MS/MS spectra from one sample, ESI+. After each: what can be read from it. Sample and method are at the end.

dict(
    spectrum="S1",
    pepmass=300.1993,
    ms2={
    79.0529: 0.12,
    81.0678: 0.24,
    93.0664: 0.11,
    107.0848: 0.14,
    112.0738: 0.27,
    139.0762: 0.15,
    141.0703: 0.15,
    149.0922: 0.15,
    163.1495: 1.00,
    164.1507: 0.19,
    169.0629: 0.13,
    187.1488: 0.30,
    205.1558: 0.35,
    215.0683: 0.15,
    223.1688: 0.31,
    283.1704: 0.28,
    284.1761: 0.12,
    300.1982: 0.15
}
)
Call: Best ion formula, uncertain: C16H30NO2S+. It comes off at 3.4 min.

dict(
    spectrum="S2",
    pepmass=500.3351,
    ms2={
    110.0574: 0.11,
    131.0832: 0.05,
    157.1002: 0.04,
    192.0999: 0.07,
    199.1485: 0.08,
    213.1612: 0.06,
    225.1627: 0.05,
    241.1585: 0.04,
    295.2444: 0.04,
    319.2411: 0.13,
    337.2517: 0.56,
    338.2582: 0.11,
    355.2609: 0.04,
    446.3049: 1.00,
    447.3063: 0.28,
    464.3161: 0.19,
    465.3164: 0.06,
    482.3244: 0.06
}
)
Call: [M+H]+ of C30H45NO5; a weak lead is CC(CCC(=O)Nc1ccc(O)cc1)C1CCC2C3C(O)CC4CC(O)CCC4(C)C3CC(O)C12C or something close to it. Estimated probability 0.52. It comes off at 3.4 min.
Peak assignments: 157.1002 C12H13+; 225.1627 C17H21+; 241.1585 C17H21O+; 319.2411 C24H31+ loss of C6H15NO5; 337.2517 C24H33O+ loss of C6H13NO4; 338.2582 C24H34O+•; 355.2609 C24H35O2+ loss of C6H11NO3; 446.3049 C30H40NO2+ loss of 3 H2O; 464.3161 C30H42NO3+ loss of 2 H2O; 482.3244 C30H44NO4+ loss of H2O
Chance of each structure for C30H45NO5 [M+H]+: 18% CC(CCC(=O)Nc1ccc(O)cc1)C1CCC2C3C(O)CC4CC(O)CCC4(C)C3CC(O)C12C; 3% CC(CCC(=O)Nc1ccccc1O)C1CCC2C3C(O)CC4CC(O)CCC4(C)C3CC(O)C12C (in silico); 79% something else

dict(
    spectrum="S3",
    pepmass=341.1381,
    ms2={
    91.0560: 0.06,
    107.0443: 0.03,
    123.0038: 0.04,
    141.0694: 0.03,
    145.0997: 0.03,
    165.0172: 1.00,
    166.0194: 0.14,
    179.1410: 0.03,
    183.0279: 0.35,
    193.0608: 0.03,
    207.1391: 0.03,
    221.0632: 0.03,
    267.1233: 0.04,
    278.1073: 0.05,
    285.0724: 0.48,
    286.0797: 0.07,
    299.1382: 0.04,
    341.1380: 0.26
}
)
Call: [M+H]+ of C20H20O5; a weak lead is 8-Prenylnaringenin, CC(C)=CCc1c(O)cc(O)c2c1OC(c1ccc(O)cc1)CC2=O or something close to it. This scan alone may not settle the call. Estimated probability 0.54. It comes off at 3.8 min.
Peak assignments: 165.0172 C8H5O4+ loss of C12H16O; 183.0279 C8H7O5+ loss of C12H14; 341.1380 C20H21O5+ (precursor)
Chance of each structure for C20H20O5 [M+H]+: 29% CC(C)=CCc1c(O)cc2c(c1O)C(=O)CC(c1cccc(O)c1)O2; 12% 8-Prenylnaringenin, CC(C)=CCc1c(O)cc(O)c2c1OC(c1ccc(O)cc1)CC2=O; 9% CC(C)=CCc1c(O)c(O)cc2c1OC(c1ccc(O)cc1)CC2=O; 7% CC(C)=CCc1c(O)cc2c(c1O)C(=O)CC(c1ccccc1O)O2; 5% 6-Prenylnaringenin, CC(C)=CCc1c(O)cc2c(c1O)C(=O)CC(c1ccc(O)cc1)O2; 38% something else

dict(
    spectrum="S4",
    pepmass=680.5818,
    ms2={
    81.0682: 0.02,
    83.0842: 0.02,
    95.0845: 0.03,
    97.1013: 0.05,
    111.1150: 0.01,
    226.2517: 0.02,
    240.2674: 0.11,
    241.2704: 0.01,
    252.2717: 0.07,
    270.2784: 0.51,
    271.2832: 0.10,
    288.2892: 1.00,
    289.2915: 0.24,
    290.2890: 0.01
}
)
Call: Candidate ion formulas, none certain: C41H78NO6+ 0.80. The first would be C41H74O6 as [M+NH4]+. Assuming C41H78NO6+: assigned ions: 288.2892 C17H38NO2+, 270.2784 C17H36NO+, 240.2674 C16H34N+, 97.1013 C7H13+. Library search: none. It comes off at 4.2 min.

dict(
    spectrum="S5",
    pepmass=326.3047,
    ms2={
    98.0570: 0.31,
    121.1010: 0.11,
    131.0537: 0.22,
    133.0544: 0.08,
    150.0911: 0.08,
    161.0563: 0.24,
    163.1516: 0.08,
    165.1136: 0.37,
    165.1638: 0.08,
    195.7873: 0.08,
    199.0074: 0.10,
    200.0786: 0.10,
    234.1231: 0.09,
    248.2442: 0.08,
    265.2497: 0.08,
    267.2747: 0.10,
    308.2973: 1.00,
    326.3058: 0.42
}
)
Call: Ion formula C20H40NO2+; adduct and structure open. It comes off at 4.4 min.

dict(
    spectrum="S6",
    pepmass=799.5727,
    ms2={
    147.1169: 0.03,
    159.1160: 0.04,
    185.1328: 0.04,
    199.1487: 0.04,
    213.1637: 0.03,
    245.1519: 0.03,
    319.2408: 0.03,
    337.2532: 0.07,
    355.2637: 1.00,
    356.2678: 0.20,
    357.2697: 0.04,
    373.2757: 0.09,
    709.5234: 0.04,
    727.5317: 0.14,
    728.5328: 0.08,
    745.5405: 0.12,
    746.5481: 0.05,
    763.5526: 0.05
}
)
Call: Best ion formula, uncertain: C48H79O9+. This scan alone may not settle the call. It comes off at 4.4 min.

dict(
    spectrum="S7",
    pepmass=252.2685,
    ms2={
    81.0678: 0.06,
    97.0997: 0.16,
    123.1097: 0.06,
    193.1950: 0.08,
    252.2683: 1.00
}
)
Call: Best ion formula, uncertain: C17H34N+. It comes off at 4.4 min.

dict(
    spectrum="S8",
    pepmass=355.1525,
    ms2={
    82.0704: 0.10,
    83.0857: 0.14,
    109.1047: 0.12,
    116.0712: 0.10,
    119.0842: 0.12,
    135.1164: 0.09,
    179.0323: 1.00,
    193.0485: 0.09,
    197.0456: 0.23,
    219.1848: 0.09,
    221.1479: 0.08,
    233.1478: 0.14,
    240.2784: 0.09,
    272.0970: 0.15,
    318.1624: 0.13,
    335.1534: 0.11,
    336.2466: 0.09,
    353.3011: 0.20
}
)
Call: Best ion formula, uncertain: C21H23O5+. Estimated probability 0.66. It comes off at 4.5 min.
Peak assignments: 83.0857 C6H11+; 119.0842 C9H11+; 135.1164 C10H15+; 179.0323 C9H7O4+ loss of C12H16O; 193.0485 C10H9O4+ loss of C11H14O

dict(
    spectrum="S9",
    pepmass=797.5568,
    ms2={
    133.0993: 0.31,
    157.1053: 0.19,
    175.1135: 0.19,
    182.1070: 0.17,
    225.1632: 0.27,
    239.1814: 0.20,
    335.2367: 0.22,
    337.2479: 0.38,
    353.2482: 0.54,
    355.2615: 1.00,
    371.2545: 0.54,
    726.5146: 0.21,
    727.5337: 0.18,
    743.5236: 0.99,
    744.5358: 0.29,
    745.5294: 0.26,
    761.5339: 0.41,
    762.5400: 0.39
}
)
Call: Neutral losses: 2 H2O to 761.5339, 3 H2O to 743.5236. No confident formula. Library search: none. It comes off at 4.7 min.

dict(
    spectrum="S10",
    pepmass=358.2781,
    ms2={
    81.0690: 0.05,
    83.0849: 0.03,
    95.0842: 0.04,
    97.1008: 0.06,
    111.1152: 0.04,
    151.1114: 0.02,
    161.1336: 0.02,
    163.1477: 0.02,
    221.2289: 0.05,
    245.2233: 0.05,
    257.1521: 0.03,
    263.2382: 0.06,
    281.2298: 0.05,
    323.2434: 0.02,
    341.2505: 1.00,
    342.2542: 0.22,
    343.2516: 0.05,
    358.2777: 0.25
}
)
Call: Best ion formula, uncertain: C20H40NO2S+. This scan alone may not settle the call. Estimated probability 0.74. It comes off at 4.8 min.
Peak assignments: 81.0690 C6H9+; 95.0842 C7H11+; 97.1008 C7H13+; 281.2298 C18H33S+ loss of C2H7NO2; 341.2505 C20H37O2S+ loss of NH3; 358.2777 C20H40NO2S+ (precursor)

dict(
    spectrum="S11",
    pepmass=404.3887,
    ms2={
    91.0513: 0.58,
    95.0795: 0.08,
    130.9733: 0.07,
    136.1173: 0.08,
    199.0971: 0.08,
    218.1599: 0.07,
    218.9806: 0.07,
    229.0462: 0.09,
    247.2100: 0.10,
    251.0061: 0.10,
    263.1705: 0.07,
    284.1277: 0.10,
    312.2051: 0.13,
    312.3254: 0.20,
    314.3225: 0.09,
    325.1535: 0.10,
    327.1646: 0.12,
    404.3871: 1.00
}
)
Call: Best ion formula, uncertain: C27H50NO+. It comes off at 4.8 min.

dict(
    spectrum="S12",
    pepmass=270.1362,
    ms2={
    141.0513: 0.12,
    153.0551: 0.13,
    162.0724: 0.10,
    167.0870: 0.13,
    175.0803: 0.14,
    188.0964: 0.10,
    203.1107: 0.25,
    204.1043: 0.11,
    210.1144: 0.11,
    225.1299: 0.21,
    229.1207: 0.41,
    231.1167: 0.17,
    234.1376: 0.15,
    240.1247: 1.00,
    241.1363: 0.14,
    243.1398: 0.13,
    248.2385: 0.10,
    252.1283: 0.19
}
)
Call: Neutral losses: CH2O to 240.1247, C2H4O2 to 210.1144. No confident formula. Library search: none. It comes off at 5.4 min.

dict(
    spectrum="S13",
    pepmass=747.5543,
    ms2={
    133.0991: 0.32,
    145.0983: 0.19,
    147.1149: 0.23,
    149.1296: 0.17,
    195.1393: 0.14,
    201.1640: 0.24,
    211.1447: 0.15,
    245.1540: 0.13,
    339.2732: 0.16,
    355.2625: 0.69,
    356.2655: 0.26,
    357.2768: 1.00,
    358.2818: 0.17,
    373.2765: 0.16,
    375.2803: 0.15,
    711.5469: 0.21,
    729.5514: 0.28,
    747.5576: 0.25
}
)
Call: Best ion formula, uncertain: C48H75O6+. It comes off at 5.4 min.

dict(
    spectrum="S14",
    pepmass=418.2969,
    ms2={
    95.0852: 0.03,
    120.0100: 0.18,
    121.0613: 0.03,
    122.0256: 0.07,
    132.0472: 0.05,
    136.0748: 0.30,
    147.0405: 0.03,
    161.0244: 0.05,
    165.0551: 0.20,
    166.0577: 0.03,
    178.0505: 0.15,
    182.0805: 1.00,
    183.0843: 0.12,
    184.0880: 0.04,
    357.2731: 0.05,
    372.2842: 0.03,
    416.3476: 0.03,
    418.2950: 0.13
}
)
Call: No confident formula. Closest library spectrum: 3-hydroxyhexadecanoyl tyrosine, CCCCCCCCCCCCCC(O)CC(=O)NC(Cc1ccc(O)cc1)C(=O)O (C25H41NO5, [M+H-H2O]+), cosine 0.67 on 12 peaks; too weak to name it. It comes off at 5.4 min.

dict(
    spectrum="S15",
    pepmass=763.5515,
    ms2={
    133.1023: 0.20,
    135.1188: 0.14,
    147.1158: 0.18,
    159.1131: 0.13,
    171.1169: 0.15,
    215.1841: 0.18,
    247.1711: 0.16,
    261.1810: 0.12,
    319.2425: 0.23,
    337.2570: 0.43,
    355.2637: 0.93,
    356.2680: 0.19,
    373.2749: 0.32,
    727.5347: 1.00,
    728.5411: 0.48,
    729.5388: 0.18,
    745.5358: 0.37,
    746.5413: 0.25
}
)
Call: Best ion formula, uncertain: C48H75O7+. It comes off at 5.6 min.

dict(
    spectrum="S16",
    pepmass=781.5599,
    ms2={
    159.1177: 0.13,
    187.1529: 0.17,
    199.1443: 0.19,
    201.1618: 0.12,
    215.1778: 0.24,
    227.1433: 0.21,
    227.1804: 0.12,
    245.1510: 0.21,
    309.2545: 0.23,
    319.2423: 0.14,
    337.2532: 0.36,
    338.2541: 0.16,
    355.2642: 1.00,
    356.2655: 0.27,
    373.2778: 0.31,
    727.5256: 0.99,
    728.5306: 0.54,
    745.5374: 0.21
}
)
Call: Ion formula C48H77O8+; adduct and structure open. This scan alone may not settle the call. It comes off at 5.6 min.

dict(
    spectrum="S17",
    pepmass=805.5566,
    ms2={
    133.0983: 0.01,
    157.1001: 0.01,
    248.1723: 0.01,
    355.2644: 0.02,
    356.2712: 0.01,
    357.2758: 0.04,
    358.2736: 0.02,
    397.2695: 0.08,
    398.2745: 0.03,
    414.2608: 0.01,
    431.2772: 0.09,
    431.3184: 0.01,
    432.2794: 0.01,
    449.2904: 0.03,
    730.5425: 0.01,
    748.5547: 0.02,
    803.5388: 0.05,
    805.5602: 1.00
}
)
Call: C48H78NaO8+; most likely C48H78O8 as [M+Na]+. No structure assigned. Another ion of the same compound would help confirm this. Estimated probability 0.75. It comes off at 5.9 min.
Peak assignments: 157.1001 C12H13+; 356.2712 C24H36O2+•; 397.2695 C24H38NaO3+; 414.2608 C22H38O7+•; 805.5602 C48H78NaO8+ (precursor)

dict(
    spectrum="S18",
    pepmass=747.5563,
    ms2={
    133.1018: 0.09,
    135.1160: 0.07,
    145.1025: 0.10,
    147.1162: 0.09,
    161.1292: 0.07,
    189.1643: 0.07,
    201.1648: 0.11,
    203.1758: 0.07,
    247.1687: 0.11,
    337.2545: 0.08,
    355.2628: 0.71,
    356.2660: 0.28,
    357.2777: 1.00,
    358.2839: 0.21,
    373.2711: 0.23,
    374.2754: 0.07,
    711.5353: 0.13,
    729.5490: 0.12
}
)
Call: [M+H-2H2O]+ of C48H78O8; a weak lead is CC(CCC(=O)O)C1CCC2C3C(O)CC4CC(OC(=O)CCC(C)C5CCC6C7C(O)CC8CC(O)CCC8(C)C7CC(O)C56C)CCC4(C)C3CCC12C or something close to it. Estimated probability 0.51. It comes off at 6.0 min.
Peak assignments: 135.1160 C10H15+; 147.1162 C11H15+; 247.1687 C16H23O2+; 355.2628 C24H35O2+; 357.2777 C24H37O2+; 373.2711 C24H37O3+; 711.5353 C48H71O4+ loss of 2 H2O

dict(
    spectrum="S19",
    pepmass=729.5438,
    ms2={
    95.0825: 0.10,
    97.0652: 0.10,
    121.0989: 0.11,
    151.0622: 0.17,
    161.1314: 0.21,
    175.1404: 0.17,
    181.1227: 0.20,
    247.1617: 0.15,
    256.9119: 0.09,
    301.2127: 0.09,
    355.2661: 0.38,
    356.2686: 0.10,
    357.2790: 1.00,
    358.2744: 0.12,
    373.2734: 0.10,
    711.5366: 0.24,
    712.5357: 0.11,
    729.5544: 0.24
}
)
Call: By mass alone: 161.1314 C12H17+. No confident formula. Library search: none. It comes off at 6.0 min.

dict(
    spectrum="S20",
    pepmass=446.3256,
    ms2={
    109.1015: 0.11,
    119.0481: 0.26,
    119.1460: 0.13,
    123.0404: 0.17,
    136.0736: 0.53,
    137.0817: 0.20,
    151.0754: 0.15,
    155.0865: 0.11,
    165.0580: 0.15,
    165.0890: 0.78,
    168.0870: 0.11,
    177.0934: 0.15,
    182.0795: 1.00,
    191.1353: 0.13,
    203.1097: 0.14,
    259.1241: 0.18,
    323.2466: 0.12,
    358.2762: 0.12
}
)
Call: Ion formula C27H44NO4+; adduct and structure open. It comes off at 6.1 min.

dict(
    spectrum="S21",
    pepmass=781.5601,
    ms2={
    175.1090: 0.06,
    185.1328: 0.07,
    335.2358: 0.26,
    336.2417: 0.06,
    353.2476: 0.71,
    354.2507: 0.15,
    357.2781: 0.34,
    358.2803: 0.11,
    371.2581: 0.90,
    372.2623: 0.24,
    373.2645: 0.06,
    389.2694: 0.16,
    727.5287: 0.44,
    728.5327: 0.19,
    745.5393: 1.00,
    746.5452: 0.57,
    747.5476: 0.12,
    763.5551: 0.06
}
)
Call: C48H77O8+; most likely C48H76O8 as [M+H]+. No structure assigned. Likely class: Steroids and steroid derivatives. Estimated probability 0.74. It comes off at 6.2 min.
Peak assignments: 185.1328 C14H17+; 335.2358 C24H31O+; 353.2476 C24H33O2+; 357.2781 C24H37O2+; 371.2581 C24H35O3+; 727.5287 C48H71O5+ loss of 3 H2O; 745.5393 C48H73O6+ loss of 2 H2O; 746.5452 C48H74O6+•
Chance of each structure for C48H76O8 [M+H]+: 14% CC(CCC(=O)O)C1CCC2C3C(O)CC4CC(OC(=O)CCC(C)C5CCC6C7C(=O)CC8CC(O)CCC8(C)C7CC(O)C56C)CCC4(C)C3CCC12C (in silico); 86% something else

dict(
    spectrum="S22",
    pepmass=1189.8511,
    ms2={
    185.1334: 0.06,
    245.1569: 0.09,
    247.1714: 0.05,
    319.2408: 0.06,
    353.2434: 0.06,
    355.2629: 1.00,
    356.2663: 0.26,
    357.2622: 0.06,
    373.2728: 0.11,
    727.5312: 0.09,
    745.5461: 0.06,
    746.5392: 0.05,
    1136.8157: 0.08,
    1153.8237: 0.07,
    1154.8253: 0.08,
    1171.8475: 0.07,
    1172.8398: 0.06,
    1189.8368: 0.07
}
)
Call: Best ion formula, uncertain: C72H117O13+. Estimated probability 0.56. It comes off at 6.3 min.
Peak assignments: 319.2408 C24H31+; 355.2629 C24H35O2+; 357.2622 C20H37O5+; 373.2728 C24H37O3+; 727.5312 C41H75O10+; 745.5461 C41H77O11+; 1153.8237 C72H113O11+ loss of 2 H2O; 1189.8368 C72H117O13+ (precursor)
Chance of each structure for C72H116O13 [M+H]+: 36% CC(CCC(=O)OC1CCC2(C)C(C1)CC(OC(=O)CCC(C)C1CCC3C4C(O)CC5CC(O)CCC5(C)C4CC(O)C13C)C1C2CC(O)C2(C)C(C(C)CCC(=O)O)CCC12)C1CCC2C3C(O)CC4CC(O)CCC4(C)C3CC(O)C12C; 64% something else

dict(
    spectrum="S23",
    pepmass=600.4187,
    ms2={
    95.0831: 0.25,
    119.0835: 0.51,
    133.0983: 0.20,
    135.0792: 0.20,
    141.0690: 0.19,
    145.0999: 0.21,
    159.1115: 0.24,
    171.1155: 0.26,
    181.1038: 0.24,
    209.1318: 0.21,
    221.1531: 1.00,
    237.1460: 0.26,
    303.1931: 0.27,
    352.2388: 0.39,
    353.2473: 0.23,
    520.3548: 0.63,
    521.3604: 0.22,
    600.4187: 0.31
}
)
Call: By mass alone: 171.1155 C13H15+, 141.0690 C11H9+. No confident formula. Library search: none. It comes off at 6.3 min.

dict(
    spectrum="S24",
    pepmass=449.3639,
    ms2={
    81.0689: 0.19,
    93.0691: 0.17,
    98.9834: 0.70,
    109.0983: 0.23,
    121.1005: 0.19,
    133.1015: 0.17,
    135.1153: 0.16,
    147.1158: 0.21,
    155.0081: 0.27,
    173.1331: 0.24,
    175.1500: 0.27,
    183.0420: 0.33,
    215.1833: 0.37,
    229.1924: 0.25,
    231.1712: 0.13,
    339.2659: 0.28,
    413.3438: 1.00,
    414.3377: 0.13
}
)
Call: By mass alone: 147.1158 C11H15+, 121.1005 C9H13+, 93.0691 C7H9+, 81.0689 C6H9+. No confident formula. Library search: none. It comes off at 6.4 min.

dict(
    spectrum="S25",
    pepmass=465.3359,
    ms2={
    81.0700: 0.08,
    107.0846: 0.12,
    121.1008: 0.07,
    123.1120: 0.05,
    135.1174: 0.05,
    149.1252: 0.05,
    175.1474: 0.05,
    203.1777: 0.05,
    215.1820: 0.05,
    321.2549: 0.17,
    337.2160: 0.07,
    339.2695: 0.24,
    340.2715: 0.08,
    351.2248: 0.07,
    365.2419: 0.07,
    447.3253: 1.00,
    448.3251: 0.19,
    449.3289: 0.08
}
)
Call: C31H45O3+; most likely C31H44O3 as [M+H]+. No structure assigned. Estimated probability 0.73. It comes off at 6.5 min.
Peak assignments: 81.0700 C6H9+; 107.0846 C8H11+; 121.1008 C9H13+; 175.1474 C13H19+; 203.1777 C15H23+; 337.2160 C23H29O2+ loss of C8H16O; 447.3253 C31H43O2+ loss of H2O

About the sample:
Source: Homo sapiens
Acquired on: maXis
Run details: extract: methanol-water (1:1); method: reverse phase C18, ESI positive, maXis II; clinical group: healthy; material: feces
Title: twin study
